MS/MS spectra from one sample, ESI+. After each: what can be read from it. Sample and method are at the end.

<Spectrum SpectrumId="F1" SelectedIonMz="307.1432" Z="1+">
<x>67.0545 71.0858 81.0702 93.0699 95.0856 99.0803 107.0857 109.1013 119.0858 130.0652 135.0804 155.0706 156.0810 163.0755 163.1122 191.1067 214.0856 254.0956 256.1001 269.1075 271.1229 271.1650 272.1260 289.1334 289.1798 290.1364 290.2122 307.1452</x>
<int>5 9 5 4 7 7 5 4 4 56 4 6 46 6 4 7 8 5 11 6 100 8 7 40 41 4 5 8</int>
<annotation>"C5H7+" "C5H11+" "C6H9+" "C7H9+" "C7H11+" "C6H11O+" "C8H11+" "C8H13+ (C11H6N2O2 lost)" "" "C9H8N+ (C10H11NO2 lost)" "" "" "C11H10N+ (C8H9NO2 lost)" "C10H11O2+ (C9H8N2 lost)" "" "C12H15O2+ (C7H4N2 lost)" "C13H12NO2+ (C6H7N lost)" "C19H12N+ (2 H2O + NH3 lost)" "C18H12N2+•" "" "C19H15N2+ (2 H2O lost)" "" "" "C19H17N2O+ (H2O lost)" "" "" "" "precursor"</annotation>
</Spectrum>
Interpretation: Best ion formula, uncertain: C19H19N2O2+. Retention time: 3.5 min.

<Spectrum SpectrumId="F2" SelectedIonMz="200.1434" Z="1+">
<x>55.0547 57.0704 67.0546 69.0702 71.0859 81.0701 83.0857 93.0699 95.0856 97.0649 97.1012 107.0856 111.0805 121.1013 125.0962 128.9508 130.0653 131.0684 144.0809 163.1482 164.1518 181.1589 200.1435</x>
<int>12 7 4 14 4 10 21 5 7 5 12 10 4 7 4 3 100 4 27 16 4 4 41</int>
<annotation>"C4H7+ (C10H11N lost)" "C4H9+ (C10H9N lost)" "" "C5H9+ (C9H9N lost)" "C5H11+ (C9H7N lost)" "C6H9+ (C8H9N lost)" "C6H11+ (C8H7N lost)" "C7H9+ (C7H9N lost)" "C7H11+ (C7H7N lost)" "" "C7H13+ (C7H5N lost)" "C8H11+ (C6H7N lost)" "" "C9H13+ (C5H5N lost)" "" "" "C9H8N+ (C5H10 lost)" "" "C10H10N+ (C4H8 lost)" "" "" "" "precursor"</annotation>
</Spectrum>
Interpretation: Ion C14H18N+, likely [M+H]+ of C14H17N; structure open. Retention time: 3.6 min.
Candidates for C14H17N [M+H]+, with the chance of each: 3-(4-methylpent-3-enyl)-1H-indole, CC(C)=CCCc1c[nH]c2ccccc12 0.38 | 3-(2,3-dimethylbut-3-enyl)-1H-indole, C=C(C)C(C)Cc1c[nH]c2ccccc12 0.04 | something else 0.58

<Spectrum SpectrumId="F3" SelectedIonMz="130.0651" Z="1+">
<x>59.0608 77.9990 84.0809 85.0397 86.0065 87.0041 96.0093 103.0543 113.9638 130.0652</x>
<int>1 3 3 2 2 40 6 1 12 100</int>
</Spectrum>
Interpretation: Ion formula C9H8N+; adduct and structure open. Possibly formed in the source. Retention time: 3.6 min.

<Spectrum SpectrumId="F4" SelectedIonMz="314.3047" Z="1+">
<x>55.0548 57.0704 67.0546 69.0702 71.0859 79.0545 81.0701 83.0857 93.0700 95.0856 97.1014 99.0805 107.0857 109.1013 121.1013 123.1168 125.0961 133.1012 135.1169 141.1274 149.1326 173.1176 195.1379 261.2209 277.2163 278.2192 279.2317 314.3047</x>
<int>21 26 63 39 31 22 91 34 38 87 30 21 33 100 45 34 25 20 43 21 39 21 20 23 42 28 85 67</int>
<annotation>"C4H7+" "C4H9+" "C5H7+" "C5H9+" "C5H11+" "C6H7+" "C6H9+" "C6H11+" "C7H9+" "C7H11+" "C7H13+" "C6H11O+" "C8H11+" "C8H13+" "C9H13+ (C10H27NO2 lost)" "C9H15+ (C10H25NO2 lost)" "C8H13O+ (C11H27NO lost)" "C10H13+ (C9H27NO2 lost)" "C10H15+ (C9H25NO2 lost)" "C9H17O+ (C10H23NO lost)" "C11H17+ (C8H23NO2 lost)" "" "" "" "" "" "" "precursor"</annotation>
</Spectrum>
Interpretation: Best ion formula, uncertain: C19H40NO2+. A better scan would help confirm this. Retention time: 3.7 min.

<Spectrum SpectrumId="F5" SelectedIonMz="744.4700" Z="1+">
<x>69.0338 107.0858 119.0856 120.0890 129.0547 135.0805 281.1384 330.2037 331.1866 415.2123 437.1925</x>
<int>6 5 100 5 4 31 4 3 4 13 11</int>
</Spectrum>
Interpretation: Low-mass fragments fit 135.0805 C9H11O+, 119.0856 C9H11+, 69.0338 C4H5O+. Retention time: 3.9 min.

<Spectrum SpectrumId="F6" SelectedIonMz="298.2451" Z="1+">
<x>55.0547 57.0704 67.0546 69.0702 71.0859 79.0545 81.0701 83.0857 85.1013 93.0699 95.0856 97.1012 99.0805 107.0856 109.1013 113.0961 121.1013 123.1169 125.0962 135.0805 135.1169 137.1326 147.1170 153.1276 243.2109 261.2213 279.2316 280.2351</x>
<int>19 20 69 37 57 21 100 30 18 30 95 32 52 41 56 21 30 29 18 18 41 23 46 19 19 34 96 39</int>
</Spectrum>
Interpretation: Best ion formula, uncertain: C18H33O3+. The selected precursor is its M+1 isotope peak. Retention time: 3.9 min.

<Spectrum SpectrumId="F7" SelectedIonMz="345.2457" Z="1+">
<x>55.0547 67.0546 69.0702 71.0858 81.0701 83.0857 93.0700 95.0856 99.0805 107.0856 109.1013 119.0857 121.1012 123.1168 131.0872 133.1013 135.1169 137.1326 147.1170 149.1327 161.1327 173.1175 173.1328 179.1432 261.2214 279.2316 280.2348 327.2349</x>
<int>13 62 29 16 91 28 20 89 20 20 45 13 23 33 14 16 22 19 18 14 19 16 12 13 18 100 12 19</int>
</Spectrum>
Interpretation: Neutral losses: H2O to 327.2349. Candidate ion formulas, none certain: C19H37O3S+ (100% of fragment height). If C19H37O3S+: main product ions: 327.2349 C19H35O2S+, 279.2316 C18H31O2+, 261.2214 C18H29O+, 179.1432 C12H19O+, 173.1328 C13H17+, 173.1175 C9H17O3+, 161.1327 C12H17+, 149.1327 C11H17+, 147.1170 C11H15+, 137.1326 C10H17+, 135.1169 C10H15+, 133.1013 C10H13+, 123.1168 C9H15+, 121.1012 C9H13+, 119.0857 C9H11+, 109.1013 C8H13+, 107.0856 C8H11+, 99.0805 C6H11O+, 95.0856 C7H11+, 93.0700 C7H9+, 83.0857 C6H11+, 81.0701 C6H9+, 71.0858 C5H11+, 69.0702 C5H9+, 67.0546 C5H7+, 55.0547 C4H7+. Retention time: 3.9 min.

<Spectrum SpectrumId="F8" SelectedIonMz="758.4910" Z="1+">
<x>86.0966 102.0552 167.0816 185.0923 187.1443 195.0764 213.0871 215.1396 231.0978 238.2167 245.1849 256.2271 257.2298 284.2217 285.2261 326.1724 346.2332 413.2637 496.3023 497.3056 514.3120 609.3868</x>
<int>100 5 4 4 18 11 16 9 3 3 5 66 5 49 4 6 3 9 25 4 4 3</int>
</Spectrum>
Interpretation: Low-mass fragments fit 86.0966 C5H12N+. Often a marker: 86.0966 (leucine or isoleucine immonium); isomers are possible. Retention time: 3.9 min.

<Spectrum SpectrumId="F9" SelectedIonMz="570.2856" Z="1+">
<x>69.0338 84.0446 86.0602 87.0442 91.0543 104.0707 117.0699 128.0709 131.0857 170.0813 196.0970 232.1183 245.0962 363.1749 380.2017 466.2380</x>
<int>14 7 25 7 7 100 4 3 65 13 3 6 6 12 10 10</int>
<annotation>"C4H5O+" "C4H6NO+" "C4H8NO+" "C4H7O2+" "C7H7+" "C4H10NO2+" "" "" "C10H11+" "C8H12NO3+" "" "C10H18NO5+" "C18H13O+" "" "" "C24H37NO6P+ (C4H8O3 lost)"</annotation>
</Spectrum>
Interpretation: Tentatively the lipid LPS 22:6 (C28H44NO9P, [M+H]+). A better scan would help confirm this. Retention time: 3.9 min.

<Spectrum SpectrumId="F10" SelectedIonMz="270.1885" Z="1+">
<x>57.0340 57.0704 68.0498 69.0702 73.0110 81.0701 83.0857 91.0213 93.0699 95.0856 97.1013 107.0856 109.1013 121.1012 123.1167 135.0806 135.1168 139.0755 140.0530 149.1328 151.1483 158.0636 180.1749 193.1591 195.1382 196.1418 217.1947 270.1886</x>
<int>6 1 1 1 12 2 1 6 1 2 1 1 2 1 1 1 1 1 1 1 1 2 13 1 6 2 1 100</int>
<annotation>"C3H5O+" "C4H9+" "C4H6N+" "C5H9+" "C3H5S+ (C12H23NO lost)" "C6H9+ (C9H19NOS lost)" "C6H11+ (C9H17NOS lost)" "C3H7OS+ (C12H21N lost)" "C7H9+ (C8H19NOS lost)" "C7H11+ (C8H17NOS lost)" "C7H13+ (C8H15NOS lost)" "C8H11+ (C7H17NOS lost)" "C8H13+ (C7H15NOS lost)" "C9H13+ (C6H15NOS lost)" "C9H15+ (C6H13NOS lost)" "C9H11O+ (C6H17NS lost)" "C10H15+ (C5H13NOS lost)" "" "C7H10NS+ (C8H18O lost)" "C11H17+ (C4H11NOS lost)" "C11H19+ (C4H9NOS lost)" "C7H12NOS+ (C8H16 lost)" "C12H22N+ (C3H6OS lost)" "C13H21O+ (C2H7NS lost)" "" "" "" "precursor"</annotation>
</Spectrum>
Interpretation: Best ion formula, uncertain: C15H28NOS+. Retention time: 4.0 min.

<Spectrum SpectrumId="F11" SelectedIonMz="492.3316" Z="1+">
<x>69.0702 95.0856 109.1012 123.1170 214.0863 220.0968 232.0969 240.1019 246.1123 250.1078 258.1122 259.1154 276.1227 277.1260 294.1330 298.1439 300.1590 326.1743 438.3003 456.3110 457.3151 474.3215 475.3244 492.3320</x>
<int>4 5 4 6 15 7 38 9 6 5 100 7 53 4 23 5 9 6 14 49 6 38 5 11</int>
<annotation>"C5H9+" "C7H11+" "" "C9H15+" "C13H12NO2+" "C12H14NO3+" "C13H14NO3+" "C15H14NO2+" "C14H16NO3+" "C13H16NO4+" "C15H16NO3+" "" "C15H18NO4+" "" "C15H20NO5+ (C13H26O lost)" "" "" "" "C28H40NO3+ (3 H2O lost)" "C28H42NO4+ (2 H2O lost)" "" "C28H44NO5+ (H2O lost)" "" "precursor"</annotation>
</Spectrum>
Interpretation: [M+H]+ of C28H45NO6; best candidate, uncertain: Mortieridinone, CCC(C)CC(C)C=C(C)C1OC(c2c(O)c(C3(O)CCC(O)CC3O)cn(C)c2=O)CCC1C. Likely class: Prenol lipids. Retention time: 4.1 min.
Candidates for C28H45NO6 [M+H]+, with the chance of each: Mortieridinone, CCC(C)CC(C)C=C(C)C1OC(c2c(O)c(C3(O)CCC(O)CC3O)cn(C)c2=O)CCC1C 0.69 | something else 0.31

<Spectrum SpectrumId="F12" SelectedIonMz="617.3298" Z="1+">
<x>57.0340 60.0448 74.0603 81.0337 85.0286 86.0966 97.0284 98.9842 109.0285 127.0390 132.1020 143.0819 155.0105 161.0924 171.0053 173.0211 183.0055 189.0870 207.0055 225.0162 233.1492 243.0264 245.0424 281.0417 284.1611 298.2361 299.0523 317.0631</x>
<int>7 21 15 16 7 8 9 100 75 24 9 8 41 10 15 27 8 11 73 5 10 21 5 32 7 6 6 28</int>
<annotation>"C3H5O+" "" "" "C5H5O+" "C4H5O2+" "" "C5H5O2+" "H4O4P+" "C6H5O2+" "C6H7O3+" "" "" "C3H8O5P+" "" "C3H8O6P+" "C3H10O6P+" "C4H8O6P+" "" "C6H8O6P+" "C6H10O7P+" "" "C6H12O8P+" "C6H14O8P+" "C9H14O8P+" "" "" "C9H16O9P+" "C9H18O10P+"</annotation>
</Spectrum>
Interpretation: Ion C27H54O13P+, likely [M+H]+ of C27H53O13P; structure open. Retention time: 4.2 min.

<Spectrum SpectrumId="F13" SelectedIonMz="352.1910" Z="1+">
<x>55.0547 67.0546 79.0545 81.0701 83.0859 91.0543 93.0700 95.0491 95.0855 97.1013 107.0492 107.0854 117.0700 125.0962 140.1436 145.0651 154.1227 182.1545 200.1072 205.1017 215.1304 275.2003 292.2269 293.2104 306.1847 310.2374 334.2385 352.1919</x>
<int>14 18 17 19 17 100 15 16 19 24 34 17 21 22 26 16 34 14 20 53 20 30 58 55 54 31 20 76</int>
<annotation>"C4H7+" "C5H7+" "C6H7+" "C6H9+" "C6H11+" "C7H7+" "C7H9+" "C6H7O+" "C7H11+" "C7H13+" "C7H7O+" "C8H11+" "C9H9+" "C8H13O+" "C9H18N+" "C10H9O+" "C9H16NO+ (C13H10O2 lost)" "C11H20NO+ (C11H6O2 lost)" "C13H14NO+ (C9H12O2 lost)" "C16H13+ (C6H13NO3 lost)" "C14H17NO+•" "" "" "" "C21H24NO+ (CH2O2 lost)" "" "" "precursor"</annotation>
</Spectrum>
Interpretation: Best ion formula, uncertain: C22H26NO3+. Another ion of the same compound would help confirm this. Retention time: 4.2 min.

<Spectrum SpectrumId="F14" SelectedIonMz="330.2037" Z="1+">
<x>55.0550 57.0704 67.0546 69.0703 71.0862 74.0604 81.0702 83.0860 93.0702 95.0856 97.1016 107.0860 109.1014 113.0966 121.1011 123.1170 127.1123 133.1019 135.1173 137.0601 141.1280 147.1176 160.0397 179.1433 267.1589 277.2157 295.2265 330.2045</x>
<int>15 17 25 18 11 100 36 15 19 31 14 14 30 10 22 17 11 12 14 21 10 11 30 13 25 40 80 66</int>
<annotation>"C4H7+" "C4H9+" "C5H7+" "C5H9+" "C5H11+" "C3H8NO+" "C6H9+" "C6H11+" "C7H9+" "C7H11+" "C7H13+" "C8H11+" "C8H13+" "C7H13O+" "C9H13+" "C9H15+" "C8H15O+" "C10H13+ (C8H16NNaO3 lost)" "C10H15+ (C8H14NNaO3 lost)" "C8H9O2+ (C10H20NNaO lost)" "C9H17O+ (C9H12NNaO2 lost)" "C11H15+ (C7H14NNaO3 lost)" "" "C12H19O+ (C6H10NNaO2 lost)" "" "C18H29O2+ (NNaO lost)" "" "precursor"</annotation>
</Spectrum>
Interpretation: Ion C18H29NNaO3+, likely [M+Na]+ of C18H29NO3; structure open. Another ion of the same compound would help confirm this. Retention time: 4.2 min.

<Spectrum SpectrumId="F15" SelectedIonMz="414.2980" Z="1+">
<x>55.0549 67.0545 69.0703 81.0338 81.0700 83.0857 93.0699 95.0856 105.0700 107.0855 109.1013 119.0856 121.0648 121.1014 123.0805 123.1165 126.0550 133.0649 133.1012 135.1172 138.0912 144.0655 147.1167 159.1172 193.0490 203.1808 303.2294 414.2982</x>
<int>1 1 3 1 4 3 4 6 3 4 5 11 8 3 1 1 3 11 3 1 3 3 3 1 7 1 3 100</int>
<annotation>"C4H7+" "C5H7+" "C5H9+" "C5H5O+" "C6H9+" "C6H11+" "C7H9+" "C7H11+" "C8H9+" "C8H11+" "C8H13+" "C9H11+" "C8H9O+" "C9H13+" "C8H11O+" "C9H15+" "C6H8NO2+" "C9H9O+" "C10H13+" "C10H15+" "C8H12NO+" "C6H10NO3+" "C11H15+" "C12H15+" "" "" "C18H32NaO2+ (C6H9NO lost)" "precursor"</annotation>
</Spectrum>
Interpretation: Ion C24H41NNaO3+, likely [M+Na]+ of C24H41NO3; structure open. Likely class: Phenols. Another ion of the same compound would help confirm this. Retention time: 4.3 min.

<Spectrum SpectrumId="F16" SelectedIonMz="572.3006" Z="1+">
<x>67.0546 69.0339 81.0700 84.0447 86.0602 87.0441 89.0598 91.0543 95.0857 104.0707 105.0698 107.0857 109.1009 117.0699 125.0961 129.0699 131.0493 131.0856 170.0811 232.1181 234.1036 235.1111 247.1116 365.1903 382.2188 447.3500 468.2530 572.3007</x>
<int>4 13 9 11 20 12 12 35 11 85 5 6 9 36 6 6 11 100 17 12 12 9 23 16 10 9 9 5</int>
<annotation>"C5H7+" "C4H5O+" "C6H9+" "C4H6NO+" "C4H8NO+" "C4H7O2+" "" "C7H7+" "C7H11+" "C4H10NO2+" "C8H9+" "C8H11+" "C8H13+" "C9H9+" "C8H13O+" "C10H9+" "C9H7O+" "C10H11+" "C8H12NO3+" "C10H18NO5+" "C17H14O+•" "C17H15O+" "C18H15O+" "C27H25O+" "C27H28NO+ (C8H14O5 lost)" "" "C31H34NO3+ (C4H8O3 lost)" "precursor"</annotation>
</Spectrum>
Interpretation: Best ion formula, uncertain: C35H42NO6+. Retention time: 4.3 min.

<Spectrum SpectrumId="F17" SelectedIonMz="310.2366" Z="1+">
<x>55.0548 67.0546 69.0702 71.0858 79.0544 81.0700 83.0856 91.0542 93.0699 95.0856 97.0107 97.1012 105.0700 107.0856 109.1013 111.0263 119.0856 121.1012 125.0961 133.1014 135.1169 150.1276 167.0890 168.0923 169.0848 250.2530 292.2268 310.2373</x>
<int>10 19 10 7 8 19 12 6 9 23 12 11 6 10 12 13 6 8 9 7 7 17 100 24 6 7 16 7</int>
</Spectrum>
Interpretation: Best ion formula, uncertain: C18H32NO3+. Retention time: 4.4 min.

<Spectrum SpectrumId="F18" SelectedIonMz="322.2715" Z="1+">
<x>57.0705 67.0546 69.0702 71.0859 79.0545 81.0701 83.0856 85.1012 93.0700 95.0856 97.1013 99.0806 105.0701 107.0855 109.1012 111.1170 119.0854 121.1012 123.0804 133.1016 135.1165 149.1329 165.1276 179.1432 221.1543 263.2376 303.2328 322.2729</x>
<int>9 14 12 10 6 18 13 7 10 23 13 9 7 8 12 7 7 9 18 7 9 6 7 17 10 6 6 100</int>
<annotation>"C4H9+" "C5H7+" "C5H9+" "C5H11+" "C6H7+" "C6H9+" "C6H11+" "C6H13+" "C7H9+" "C7H11+" "C7H13+" "C6H11O+" "C8H9+" "C8H11+" "C8H13+" "C8H15+" "C9H11+" "C9H13+" "C8H11O+ (C10H26NNaO lost)" "C10H13+ (C8H24NNaO2 lost)" "C10H15+ (C8H22NNaO2 lost)" "C11H17+ (C7H20NNaO2 lost)" "C11H17O+ (C7H20NNaO lost)" "" "" "C18H31O+ (H6NNaO lost)" "" "precursor"</annotation>
</Spectrum>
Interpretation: Best ion formula, uncertain: C18H37NNaO2+. Another ion of the same compound would help confirm this. Retention time: 4.4 min.

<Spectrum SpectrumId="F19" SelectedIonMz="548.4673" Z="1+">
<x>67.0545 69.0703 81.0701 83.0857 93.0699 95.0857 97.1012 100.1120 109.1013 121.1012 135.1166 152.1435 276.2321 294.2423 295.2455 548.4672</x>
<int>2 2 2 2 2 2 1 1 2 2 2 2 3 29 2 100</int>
<annotation>"C5H7+" "C5H9+" "C6H9+" "C6H11+" "C7H9+" "C7H11+" "" "" "C8H13+" "C9H13+" "C10H15+" "C10H18N+" "C18H30NO+" "C18H32NO2+" "" "precursor"</annotation>
</Spectrum>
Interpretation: Best ion formula, uncertain: C34H62NO4+. Retention time: 4.4 min.

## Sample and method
Source given for the study: environmental samples
MS platform: Q Exactive
Preparation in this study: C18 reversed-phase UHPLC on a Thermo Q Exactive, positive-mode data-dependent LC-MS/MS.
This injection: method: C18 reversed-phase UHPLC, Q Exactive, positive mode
Dataset: EMP 500 Metabolomics
Accession: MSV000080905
